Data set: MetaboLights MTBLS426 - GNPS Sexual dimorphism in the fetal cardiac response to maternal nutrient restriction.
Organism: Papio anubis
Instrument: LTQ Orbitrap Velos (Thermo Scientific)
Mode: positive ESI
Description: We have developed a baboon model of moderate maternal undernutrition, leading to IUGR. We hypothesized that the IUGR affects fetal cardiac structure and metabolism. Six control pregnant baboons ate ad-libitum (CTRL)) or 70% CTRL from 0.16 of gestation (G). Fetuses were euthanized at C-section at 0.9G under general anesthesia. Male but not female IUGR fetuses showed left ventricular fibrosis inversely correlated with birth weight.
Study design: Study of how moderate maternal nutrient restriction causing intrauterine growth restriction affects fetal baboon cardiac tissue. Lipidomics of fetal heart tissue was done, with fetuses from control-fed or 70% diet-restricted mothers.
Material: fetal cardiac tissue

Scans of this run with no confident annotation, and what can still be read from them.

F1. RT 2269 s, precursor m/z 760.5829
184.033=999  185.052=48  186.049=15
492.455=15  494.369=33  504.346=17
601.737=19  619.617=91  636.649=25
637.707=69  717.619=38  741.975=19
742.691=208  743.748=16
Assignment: Tentative composition C42H83NO8P+.

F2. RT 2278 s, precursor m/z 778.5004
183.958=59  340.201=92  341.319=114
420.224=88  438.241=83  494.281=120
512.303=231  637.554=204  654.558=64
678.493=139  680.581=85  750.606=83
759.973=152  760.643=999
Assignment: Tentative composition C43H73NO9P+. A better scan would help confirm this. Much of the strong signal is not assigned to this ion.

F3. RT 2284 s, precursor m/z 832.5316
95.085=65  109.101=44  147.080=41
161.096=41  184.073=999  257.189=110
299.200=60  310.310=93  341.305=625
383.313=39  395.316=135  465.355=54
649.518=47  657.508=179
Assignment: [M+H]+ of C43H78NO12P; a weak lead is CCCCCCCCCCCCCCCCCC(=O)OCC(COP(=O)(O)OCCN)OC(=O)CCCC=CCC1C2CC(OO2)C1C=CC(CCCCC)OO or something close to it. Estimated probability 0.57.
Structure candidates for C43H78NO12P [M+H]+, most likely first: CCCCCCCCCCCCCCCCCC(=O)OCC(COP(=O)(O)OCCN)OC(=O)CCCC=CCC1C2CC(OO2)C1C=CC(CCCCC)OO: 0.11; CCC=CCC(O)C=CC1OC(O)CC(O)C1CC=CCCCC(=O)OC(COC(=O)CCCCCCCCCCCCCCCCC)COP(=O)(O)OCCN: 0.06; CCCCCCC=CCCCCCCCCCC(=O)OC(COC(=O)CCCC=CCC1C(O)CC(O)OC1C=CC(O)CCCCC)COP(=O)(O)OCCN: 0.05; something else: 0.78
Annotated peaks: 95.085 C7H11+; 109.101 C8H13+; 147.080 C10H11O+; 161.096 C11H13O+; 184.073 C5H15NO4P+; 257.189 C18H25O+; 299.200 C20H27O2+; 310.310 C20H40NO+; 341.305 C21H41O3+; 395.316 C24H43O4+; 465.355 C28H49O5+; 649.518 C36H74O7P+ (C7H5NO5 lost)

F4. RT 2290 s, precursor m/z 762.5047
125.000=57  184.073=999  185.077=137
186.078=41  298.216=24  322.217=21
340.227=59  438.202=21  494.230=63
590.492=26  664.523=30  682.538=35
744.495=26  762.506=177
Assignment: Tentative composition C43H73NO8P+. Class: Glycerophospholipids. Estimated probability 0.58.
Annotated peaks: 125.000 C2H6O4P+; 184.073 C5H15NO4P+; 340.227 C22H30NO2+; 494.230 C25H37NO7P+; 762.506 C43H73NO8P+ precursor

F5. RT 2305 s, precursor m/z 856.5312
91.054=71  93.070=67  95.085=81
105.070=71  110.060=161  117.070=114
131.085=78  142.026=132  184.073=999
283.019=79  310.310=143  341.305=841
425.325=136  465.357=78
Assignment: By mass alone: 131.085 C10H11+, 117.070 C9H9+, 105.070 C8H9+, 95.085 C7H11+, 93.070 C7H9+, 91.054 C7H7+. Formula: undetermined. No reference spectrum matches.

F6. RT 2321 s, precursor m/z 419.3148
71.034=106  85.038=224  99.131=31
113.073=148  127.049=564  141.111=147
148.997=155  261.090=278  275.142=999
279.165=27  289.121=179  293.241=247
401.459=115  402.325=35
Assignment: Composition C26H43O4+; not identified further. A better scan would help confirm this. Much of the strong signal is not assigned to this ion.

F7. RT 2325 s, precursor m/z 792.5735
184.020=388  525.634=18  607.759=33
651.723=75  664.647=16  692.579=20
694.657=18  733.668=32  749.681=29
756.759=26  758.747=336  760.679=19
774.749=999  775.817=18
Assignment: Tentative composition C42H83NO10P+. Much of the strong signal is not assigned to this ion.

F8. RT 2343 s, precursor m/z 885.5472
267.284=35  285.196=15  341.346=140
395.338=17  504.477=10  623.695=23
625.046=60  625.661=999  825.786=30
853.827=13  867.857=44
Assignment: Composition C47H82O13P+; not identified further. A better scan would help confirm this. Much of the strong signal is not assigned to this ion.
